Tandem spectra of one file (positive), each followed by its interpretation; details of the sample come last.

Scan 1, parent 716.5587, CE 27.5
# +++ > 20 %
184.0737 [C5H15NO4P+], 575.5045 [C37H67O4+]
# ++ 5–20 %
57.0708 [C4H9+], 67.0550 [C5H7+], 71.0863 [C5H11+], 81.0706 [C6H9+], 86.0971 [C5H12N+], 95.0861 [C7H11+], 109.1017 [C8H13+]
# + ≤ 5 %
69.0706, 83.0862 [C6H11+], 85.1019 [C6H13+], 97.1018, 123.1172 [C9H15+]
-> C40H79NO7P+; most likely C40H78NO7P as [M+H]+. No structure assigned. Class: Glycerophospholipids. A better scan would help confirm this. The spectrum may be mixed. tR 10.4 min.

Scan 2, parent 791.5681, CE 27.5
# +++ > 20 %
86.0971 [C5H12N+], 146.9821 [C2H5NaO4P+], 162.9560, 184.0738
# ++ 5–20 %
65.9379, 71.0739, 95.0860 [C7H11+], 185.0770, 570.5492, 592.5310, 623.5024, 732.4954 [C40H72NNaO7P+ (loss of C3H9N)]
# + ≤ 5 %
57.0707 [C4H9+], 601.5198
-> A weak lead: SM 38:4;O3, C43H81N2O7P, [M+Na]+. tR 10.4 min.

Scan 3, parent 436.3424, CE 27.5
# +++ > 20 %
57.0708 [C4H9+], 71.0864 [C5H11+], 149.0236 [C8H5O3+], 164.9210, 167.0344 [C8H7O4+], 209.0812 [C11H13O4+], 232.9083
# ++ 5–20 %
89.0603, 96.9222, 96.9630, 191.0704 [C11H11O3+]
# + ≤ 5 %
133.0864, 232.8973, 344.1523
-> [M+NH4]+ of C26H42O4; a weak lead is Diisononyl phthalate, CC(C)CCCCCCOC(=O)c1ccccc1C(=O)OCCCCCCC(C)C or something close to it. Class: Benzene and substituted derivatives. tR 10.4 min.
Ranked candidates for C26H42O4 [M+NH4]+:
Diisononyl phthalate, CC(C)CCCCCCOC(=O)c1ccccc1C(=O)OCCCCCCC(C)C: 27%
3-O-pentadecyl 1-O-propyl benzene-1,3-dicarboxylate, CCCCCCCCCCCCCCCOC(=O)c1cccc(C(=O)OCCC)c1: 3%
Dinonyl phthalate, CCCCCCCCCOC(=O)c1ccccc1C(=O)OCCCCCCCCC: 3%
Octyl decyl phthalate, CCCCCCCCCCOC(=O)c1ccccc1C(=O)OCCCCCCCC: 3%
none of these: 64%

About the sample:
Organism or sample type: Homo sapiens
Mass spectrometer: Thermo Q Exactive Orbitrap
Extract: acetonitrile phase (polar lipids)
Material: adipose tissue
Clinical group: healthy
This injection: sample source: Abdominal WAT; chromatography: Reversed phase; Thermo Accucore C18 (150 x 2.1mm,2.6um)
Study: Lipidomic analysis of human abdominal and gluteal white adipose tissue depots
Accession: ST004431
